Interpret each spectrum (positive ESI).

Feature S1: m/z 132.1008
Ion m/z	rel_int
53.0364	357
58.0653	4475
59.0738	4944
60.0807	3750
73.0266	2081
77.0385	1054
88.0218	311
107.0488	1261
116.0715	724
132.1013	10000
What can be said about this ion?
Ion C6H14NO2+, likely [M+H]+ of C6H13NO2; structure open. Observed at 0.2 min.
Ranked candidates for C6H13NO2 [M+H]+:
  Beta-alanine betaine, C[N+](C)(C)CCC(=O)[O-] (0.55)
  not listed (0.45)
Peaks:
  58.0653 C3H8N+ loss of C3H6O2
  60.0807 C3H10N+ loss of C3H4O2
  73.0266 C3H5O2+ loss of C3H9N
  116.0715 C5H10NO2+ loss of CH4
  132.1013 precursor

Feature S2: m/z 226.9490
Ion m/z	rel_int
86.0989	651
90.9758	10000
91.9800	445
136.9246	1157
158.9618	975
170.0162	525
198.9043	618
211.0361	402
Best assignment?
Probably not a sample metabolite as such: salt cluster ion, C3HO4F3Na3+. A better scan would help confirm this. Observed at 0.3 min.

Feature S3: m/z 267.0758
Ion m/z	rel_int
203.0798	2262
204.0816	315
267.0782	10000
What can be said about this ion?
Ion formula probably C10H16N2NaO3S+. Observed at 0.4 min.
Ranked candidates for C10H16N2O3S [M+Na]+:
  Cyclo(L-Pro-OMet), C[S+]([O-])CCC1NC(=O)C2CCCN2C1=O (0.41)
  not listed (0.59)

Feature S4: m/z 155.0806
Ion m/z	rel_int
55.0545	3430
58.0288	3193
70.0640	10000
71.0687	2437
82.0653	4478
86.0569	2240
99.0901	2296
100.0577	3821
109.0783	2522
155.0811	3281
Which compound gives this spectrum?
Ion C7H11N2O2+, likely [M+H]+ of C7H10N2O2; structure open. Observed at 0.4 min.
Ranked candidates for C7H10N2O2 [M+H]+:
  Cyclo-prolylglycine, O=C1NCC(=O)N2CCCC12 (0.34)
  3-prop-2-enylpiperazine-2,5-dione, C=CCC1NC(=O)CNC1=O (0.03)
  not listed (0.63)
Peaks:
  55.0545 C4H7+
  58.0288 C2H4NO+ loss of C5H7NO
  70.0640 C4H8N+ loss of C3H3NO2
  82.0653 C5H8N+ loss of C2H3NO2
  99.0901 C5H11N2+ loss of C2O2
  155.0811 precursor

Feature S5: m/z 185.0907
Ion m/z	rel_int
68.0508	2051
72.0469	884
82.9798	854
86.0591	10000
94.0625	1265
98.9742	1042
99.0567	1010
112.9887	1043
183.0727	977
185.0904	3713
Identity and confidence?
Ion C8H13N2O3+, likely [M+H]+ of C8H12N2O3; structure open. A better scan would help confirm this. Observed at 0.5 min.
Ranked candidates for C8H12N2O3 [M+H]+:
  S,R,R-cyclo(Ala, OHPro), CC1N=C(O)C2CC(O)CN2C1=O (0.17)
  not listed (0.83)
Peaks:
  68.0508 C4H6N+
  86.0591 C4H8NO+ loss of C4H5NO2
  185.0904 precursor

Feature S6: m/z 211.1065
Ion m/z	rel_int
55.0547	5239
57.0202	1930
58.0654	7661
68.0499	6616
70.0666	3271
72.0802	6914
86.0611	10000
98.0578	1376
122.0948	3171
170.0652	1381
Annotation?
Ion C10H15N2O3+, likely [M+H]+ of C10H14N2O3; structure open. A better scan would help confirm this. Observed at 0.6 min.
Ranked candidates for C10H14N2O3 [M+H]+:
  Cyclic-Pro-hyp, O=C1C2CC(O)CN2C(=O)C2CCCN12 (0.14)
  O=C1C2C(O)CCN2C(=O)C2CCCN12 (in silico) (0.03)
  not listed (0.83)
Peaks:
  55.0547 C4H7+
  58.0654 C3H8N+
  68.0499 C4H6N+
  72.0802 C4H10N+
  86.0611 C4H8NO+
  122.0948 C8H12N+ loss of C2H3NO3

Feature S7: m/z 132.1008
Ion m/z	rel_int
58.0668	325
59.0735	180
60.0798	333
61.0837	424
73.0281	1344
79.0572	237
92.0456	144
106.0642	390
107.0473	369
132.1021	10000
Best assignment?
The ion is C6H14NO2+. A better scan would help confirm this. Observed at 0.7 min.

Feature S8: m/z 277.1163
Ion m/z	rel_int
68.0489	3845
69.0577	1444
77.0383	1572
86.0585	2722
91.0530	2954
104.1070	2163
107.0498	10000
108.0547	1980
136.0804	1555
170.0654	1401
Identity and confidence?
Likely cyclo(3-Hydroxy-Pro-Tyr), O=C1NC(Cc2ccc(O)cc2)C(=O)N2CC(O)CC12 or a close isomer (C14H16N2O4, [M+H]+). Likely class: Carboxylic acids and derivatives. Observed at 0.8 min.
Ranked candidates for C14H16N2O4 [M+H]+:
  cyclo(3-Hydroxy-Pro-Tyr), O=C1NC(Cc2ccc(O)cc2)C(=O)N2CC(O)CC12 (0.70)
  not listed (0.30)
Peaks:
  68.0489 C4H6N+
  77.0383 C6H5+
  86.0585 C4H8NO+
  91.0530 C7H7+
  107.0498 C7H7O+

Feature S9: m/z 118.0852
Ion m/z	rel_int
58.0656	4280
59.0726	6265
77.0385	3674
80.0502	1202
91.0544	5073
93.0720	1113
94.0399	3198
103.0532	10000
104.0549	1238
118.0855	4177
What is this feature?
The ion is C5H12NO2+. Some main peaks are unassigned, so the spectrum may be mixed. Observed at 0.9 min.

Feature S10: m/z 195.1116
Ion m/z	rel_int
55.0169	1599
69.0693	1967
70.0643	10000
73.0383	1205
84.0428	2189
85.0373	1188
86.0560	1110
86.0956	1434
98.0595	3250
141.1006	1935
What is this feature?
Ion C10H15N2O2+, likely [M+H]+ of C10H14N2O2; structure open. A better scan would help confirm this. Observed at 0.9 min.
Ranked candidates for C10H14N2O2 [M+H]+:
  O=C1C2CCCN2C(=O)C2CCCN12 (0.28)
  not listed (0.72)
Peaks:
  55.0169 C3H3O+
  69.0693 C5H9+
  70.0643 C4H8N+
  73.0383 C2H5N2O+
  84.0428 C4H6NO+
  86.0956 C5H12N+
  98.0595 C5H8NO+ loss of C5H7NO
  141.1006 C7H13N2O+ loss of C3H2O

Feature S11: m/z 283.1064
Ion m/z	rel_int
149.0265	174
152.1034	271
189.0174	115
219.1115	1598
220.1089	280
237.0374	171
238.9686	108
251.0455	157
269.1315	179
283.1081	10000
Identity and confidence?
Ion formula probably C16H15N2O3+. A better scan would help confirm this. Observed at 0.9 min.

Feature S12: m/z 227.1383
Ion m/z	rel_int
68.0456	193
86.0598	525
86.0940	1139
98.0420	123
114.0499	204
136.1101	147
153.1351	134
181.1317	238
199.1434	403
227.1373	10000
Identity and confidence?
The ion is C11H19N2O3+. A better scan would help confirm this. Observed at 0.9 min.

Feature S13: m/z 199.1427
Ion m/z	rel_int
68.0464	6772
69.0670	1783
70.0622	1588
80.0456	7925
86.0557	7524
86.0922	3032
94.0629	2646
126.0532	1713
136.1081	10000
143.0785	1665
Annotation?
The ion is C10H19N2O2+. A better scan would help confirm this. Some main peaks are unassigned, so the spectrum may be mixed. Observed at 1.0 min.

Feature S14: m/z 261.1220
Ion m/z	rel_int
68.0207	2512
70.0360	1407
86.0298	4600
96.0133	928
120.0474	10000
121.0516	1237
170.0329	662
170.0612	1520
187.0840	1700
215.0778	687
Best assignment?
The ion is C14H17N2O3+. A better scan would help confirm this. Some main peaks are unassigned, so the spectrum may be mixed. Observed at 1.0 min.

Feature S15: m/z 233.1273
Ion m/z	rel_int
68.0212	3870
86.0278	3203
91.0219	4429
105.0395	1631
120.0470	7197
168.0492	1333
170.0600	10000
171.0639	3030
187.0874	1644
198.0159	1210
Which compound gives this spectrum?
Ion formula probably C11H18N2NaO2+. This ion alone may not settle the call. Some main peaks are unassigned, so the spectrum may be mixed. Observed at 1.1 min.

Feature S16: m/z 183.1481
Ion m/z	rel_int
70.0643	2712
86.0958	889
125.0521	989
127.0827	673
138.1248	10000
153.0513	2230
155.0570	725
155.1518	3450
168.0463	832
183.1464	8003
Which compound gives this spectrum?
Small ions: 86.0958 C5H12N+, 70.0643 C4H8N+. Observed at 1.2 min.

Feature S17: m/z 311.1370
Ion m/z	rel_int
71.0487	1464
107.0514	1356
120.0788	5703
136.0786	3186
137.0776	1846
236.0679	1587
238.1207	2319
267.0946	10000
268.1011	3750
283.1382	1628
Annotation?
Ion formula probably C18H19N2O3+. A better scan would help confirm this. Some main peaks are unassigned, so the spectrum may be mixed. Observed at 1.3 min.

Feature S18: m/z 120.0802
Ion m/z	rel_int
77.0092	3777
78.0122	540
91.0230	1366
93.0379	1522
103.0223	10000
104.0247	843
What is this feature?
Ion formula probably C8H10N+. Some main peaks are unassigned, so the spectrum may be mixed. Observed at 1.3 min.

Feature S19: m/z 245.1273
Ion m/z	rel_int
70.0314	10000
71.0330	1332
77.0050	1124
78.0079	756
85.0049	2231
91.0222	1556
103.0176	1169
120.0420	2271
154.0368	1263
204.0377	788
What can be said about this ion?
Ion formula probably C14H17N2O2+. A better scan would help confirm this. Some main peaks are unassigned, so the spectrum may be mixed. Observed at 1.3 min.

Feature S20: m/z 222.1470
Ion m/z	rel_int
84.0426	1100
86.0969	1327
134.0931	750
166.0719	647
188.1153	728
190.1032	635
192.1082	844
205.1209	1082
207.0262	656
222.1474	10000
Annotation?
Tentative formulas, best first: C13H20NO2+ (33% of fragment height). Neutral losses: NH3 to 205.1209. Small ions: 86.0969 C5H12N+. Observed at 1.4 min.

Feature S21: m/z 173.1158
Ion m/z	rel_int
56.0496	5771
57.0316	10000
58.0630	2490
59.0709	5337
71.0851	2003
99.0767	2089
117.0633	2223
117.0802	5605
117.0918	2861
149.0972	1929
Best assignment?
Small ions: 117.0918 C6H13O2+, 71.0851 C5H11+. Observed at 1.4 min.

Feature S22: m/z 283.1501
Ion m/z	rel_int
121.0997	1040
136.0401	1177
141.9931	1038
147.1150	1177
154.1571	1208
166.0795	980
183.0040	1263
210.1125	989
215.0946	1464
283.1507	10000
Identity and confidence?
Neutral losses: C6H10O5 to 121.0997. Observed at 1.4 min.

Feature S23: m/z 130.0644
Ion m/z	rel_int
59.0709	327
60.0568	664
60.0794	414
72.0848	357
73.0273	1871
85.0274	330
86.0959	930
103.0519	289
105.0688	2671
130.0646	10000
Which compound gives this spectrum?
The ion is C9H8N+. A better scan would help confirm this. Observed at 1.4 min.

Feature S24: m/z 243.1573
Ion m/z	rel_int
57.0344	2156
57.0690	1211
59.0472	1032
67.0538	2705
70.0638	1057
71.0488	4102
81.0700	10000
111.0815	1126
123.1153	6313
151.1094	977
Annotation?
Small ions: 81.0700 C6H9+, 70.0638 C4H8N+, 57.0690 C4H9+. Observed at 1.5 min.

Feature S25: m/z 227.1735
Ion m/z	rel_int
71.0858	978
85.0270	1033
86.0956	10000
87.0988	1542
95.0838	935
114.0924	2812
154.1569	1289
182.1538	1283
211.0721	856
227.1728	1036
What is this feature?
Ion C12H23N2O2+, likely [M+H]+ of C12H22N2O2; structure open. Likely class: Carboxylic acids and derivatives. A better scan would help confirm this. Observed at 1.5 min.
Ranked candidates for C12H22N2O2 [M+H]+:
  Cyclo(L-leucyl-leucyl), CC(C)CC1NC(=O)C(CC(C)C)NC1=O (0.46)
  Cyclo-(Leu-Ile), CCC(C)C1N=C(O)C(CC(C)C)N=C1O (0.04)
  not listed (0.50)
Peaks:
  71.0858 C5H11+
  85.0270 C4H5O2+
  86.0956 C5H12N+
  95.0838 C7H11+
  114.0924 C6H12NO+
  182.1538 C11H20NO+ loss of CH3NO
  227.1728 precursor

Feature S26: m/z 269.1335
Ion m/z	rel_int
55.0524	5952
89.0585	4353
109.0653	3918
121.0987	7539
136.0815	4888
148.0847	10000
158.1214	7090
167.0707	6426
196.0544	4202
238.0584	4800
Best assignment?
Small ions: 89.0585 C4H9O2+. Observed at 1.5 min.

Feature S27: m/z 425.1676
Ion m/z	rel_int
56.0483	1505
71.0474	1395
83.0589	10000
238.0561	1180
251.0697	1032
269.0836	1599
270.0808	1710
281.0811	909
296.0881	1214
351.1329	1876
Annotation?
Small ions: 56.0483 C3H6N+. Observed at 1.7 min.

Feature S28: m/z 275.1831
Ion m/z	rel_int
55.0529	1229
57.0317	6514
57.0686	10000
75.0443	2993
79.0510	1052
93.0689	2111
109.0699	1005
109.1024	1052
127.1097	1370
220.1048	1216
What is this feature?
Ion C14H27O5+, likely [M+H]+ of C14H26O5; structure open. Observed at 1.7 min.
Ranked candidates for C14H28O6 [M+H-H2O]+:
  [3-(2,3-dihydroxypropoxy)-2-hydroxypropyl] octanoate, CCCCCCCC(=O)OCC(O)COCC(O)CO (0.14)
  not listed (0.86)
Peaks:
  55.0529 C4H7+
  57.0317 C3H5O+
  57.0686 C4H9+
  75.0443 C3H7O2+
  93.0689 C7H9+
  109.1024 C8H13+
  127.1097 C8H15O+

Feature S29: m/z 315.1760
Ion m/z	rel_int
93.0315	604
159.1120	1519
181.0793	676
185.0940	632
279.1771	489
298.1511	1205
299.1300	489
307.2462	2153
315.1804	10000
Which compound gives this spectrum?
Ion formula probably C16H27O6+. Possibly formed in the source. Observed at 1.7 min.

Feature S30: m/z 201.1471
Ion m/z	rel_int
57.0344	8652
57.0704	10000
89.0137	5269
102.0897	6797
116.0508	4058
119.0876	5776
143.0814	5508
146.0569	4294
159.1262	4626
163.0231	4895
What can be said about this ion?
Small ions: 57.0704 C4H9+. Observed at 1.7 min.

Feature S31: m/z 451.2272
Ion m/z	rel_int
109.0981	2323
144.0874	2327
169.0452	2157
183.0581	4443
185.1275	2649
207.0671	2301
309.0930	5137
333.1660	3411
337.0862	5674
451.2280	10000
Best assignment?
The ion is C22H36NaO8+. This ion alone may not settle the call. Observed at 1.8 min.

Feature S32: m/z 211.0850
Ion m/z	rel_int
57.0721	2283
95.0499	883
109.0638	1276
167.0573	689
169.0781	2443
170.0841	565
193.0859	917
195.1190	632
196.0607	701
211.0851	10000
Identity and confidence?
Ion formula probably C13H11N2O+. A better scan would help confirm this. Observed at 1.9 min.

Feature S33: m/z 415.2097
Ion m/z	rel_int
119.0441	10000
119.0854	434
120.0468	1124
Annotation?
Ion formula probably C24H31O6+. A better scan would help confirm this. Some main peaks are unassigned, so the spectrum may be mixed. Observed at 2.1 min.

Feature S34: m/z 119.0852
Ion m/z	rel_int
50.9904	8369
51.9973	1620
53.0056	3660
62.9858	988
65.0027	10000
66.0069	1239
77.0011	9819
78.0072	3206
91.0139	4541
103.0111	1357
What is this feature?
Ion formula probably C9H11+. A better scan would help confirm this. Some main peaks are unassigned, so the spectrum may be mixed. Observed at 2.1 min.

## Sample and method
Source: Antarctic bacteria
Instrument: Agilent QTOF
Preparation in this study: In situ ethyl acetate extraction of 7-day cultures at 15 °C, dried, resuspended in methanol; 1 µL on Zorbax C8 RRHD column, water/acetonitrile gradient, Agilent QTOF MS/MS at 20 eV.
Treatment: sodium nitroprusside (SNP)
Study: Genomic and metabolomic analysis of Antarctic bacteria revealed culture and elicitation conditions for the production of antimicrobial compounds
